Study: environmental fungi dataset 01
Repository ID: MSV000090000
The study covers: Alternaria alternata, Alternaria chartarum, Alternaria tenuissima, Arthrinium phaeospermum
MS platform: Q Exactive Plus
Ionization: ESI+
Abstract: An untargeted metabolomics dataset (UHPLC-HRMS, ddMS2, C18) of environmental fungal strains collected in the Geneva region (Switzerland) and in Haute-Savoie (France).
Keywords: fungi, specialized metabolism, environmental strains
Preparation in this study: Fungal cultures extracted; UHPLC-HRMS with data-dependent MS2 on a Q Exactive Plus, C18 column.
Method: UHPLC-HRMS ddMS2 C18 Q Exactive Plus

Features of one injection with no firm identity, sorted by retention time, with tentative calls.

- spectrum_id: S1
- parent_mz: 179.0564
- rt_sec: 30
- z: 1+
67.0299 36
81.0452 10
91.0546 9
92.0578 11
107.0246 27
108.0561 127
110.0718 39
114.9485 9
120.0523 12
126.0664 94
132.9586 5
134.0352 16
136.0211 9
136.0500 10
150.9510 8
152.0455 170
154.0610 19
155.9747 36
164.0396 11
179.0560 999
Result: Unassigned.

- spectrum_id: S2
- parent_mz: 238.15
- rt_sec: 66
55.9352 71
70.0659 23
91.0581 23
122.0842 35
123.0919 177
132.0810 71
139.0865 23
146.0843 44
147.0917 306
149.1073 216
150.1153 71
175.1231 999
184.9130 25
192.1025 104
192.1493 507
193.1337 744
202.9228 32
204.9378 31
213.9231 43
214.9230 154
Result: No annotation.

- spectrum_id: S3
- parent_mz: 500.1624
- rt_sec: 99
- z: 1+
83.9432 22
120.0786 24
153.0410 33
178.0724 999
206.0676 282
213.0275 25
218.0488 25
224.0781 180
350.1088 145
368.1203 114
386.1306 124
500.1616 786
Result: Unassigned.

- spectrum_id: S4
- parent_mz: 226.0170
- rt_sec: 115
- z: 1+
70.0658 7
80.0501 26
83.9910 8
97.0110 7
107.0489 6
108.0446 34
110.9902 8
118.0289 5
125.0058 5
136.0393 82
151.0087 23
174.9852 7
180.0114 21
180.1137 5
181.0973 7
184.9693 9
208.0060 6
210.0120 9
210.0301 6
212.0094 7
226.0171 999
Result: Not annotated.

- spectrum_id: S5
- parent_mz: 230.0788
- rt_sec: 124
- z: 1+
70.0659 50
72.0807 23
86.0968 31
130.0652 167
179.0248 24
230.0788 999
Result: Unknown.

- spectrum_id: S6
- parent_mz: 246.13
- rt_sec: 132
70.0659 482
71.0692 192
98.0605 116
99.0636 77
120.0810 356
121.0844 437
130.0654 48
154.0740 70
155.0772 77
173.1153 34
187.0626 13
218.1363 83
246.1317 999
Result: Unassigned.

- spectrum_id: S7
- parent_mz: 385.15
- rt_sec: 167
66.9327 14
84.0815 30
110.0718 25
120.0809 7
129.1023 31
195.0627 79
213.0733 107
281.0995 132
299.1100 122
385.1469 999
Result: No annotation.

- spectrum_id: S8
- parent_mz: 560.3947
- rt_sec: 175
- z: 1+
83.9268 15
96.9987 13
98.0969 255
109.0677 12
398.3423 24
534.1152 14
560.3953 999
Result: Unassigned.

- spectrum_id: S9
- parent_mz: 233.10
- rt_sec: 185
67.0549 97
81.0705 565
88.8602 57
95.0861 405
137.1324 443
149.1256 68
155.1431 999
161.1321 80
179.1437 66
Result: Not annotated.

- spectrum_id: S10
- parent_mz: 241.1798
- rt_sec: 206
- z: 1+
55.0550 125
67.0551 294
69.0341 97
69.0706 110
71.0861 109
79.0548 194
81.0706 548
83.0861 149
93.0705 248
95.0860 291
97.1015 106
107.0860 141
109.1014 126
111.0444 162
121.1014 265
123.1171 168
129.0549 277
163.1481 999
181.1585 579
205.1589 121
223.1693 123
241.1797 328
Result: Unknown.

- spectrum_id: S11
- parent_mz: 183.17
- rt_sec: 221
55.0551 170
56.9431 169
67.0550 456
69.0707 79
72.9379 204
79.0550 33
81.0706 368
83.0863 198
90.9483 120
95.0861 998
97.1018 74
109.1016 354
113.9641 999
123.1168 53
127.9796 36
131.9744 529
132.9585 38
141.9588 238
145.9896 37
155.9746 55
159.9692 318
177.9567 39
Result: No annotation.

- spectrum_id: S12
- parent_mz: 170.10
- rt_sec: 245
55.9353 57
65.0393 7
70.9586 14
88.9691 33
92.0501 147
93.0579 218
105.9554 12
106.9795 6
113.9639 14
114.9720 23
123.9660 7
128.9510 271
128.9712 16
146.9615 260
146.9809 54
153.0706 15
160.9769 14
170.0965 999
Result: No annotation.

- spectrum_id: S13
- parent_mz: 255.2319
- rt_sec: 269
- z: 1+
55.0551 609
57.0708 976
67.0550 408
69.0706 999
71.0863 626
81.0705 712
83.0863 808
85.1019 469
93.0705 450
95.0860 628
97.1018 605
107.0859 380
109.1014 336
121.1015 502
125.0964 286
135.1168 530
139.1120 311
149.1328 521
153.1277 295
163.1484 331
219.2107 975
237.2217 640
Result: Not annotated.

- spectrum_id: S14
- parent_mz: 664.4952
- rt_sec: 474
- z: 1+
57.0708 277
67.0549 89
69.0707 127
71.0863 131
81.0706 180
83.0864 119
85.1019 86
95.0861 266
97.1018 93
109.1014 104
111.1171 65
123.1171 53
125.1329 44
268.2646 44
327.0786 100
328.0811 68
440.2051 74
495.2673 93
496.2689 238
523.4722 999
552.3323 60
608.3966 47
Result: No confident match or formula.
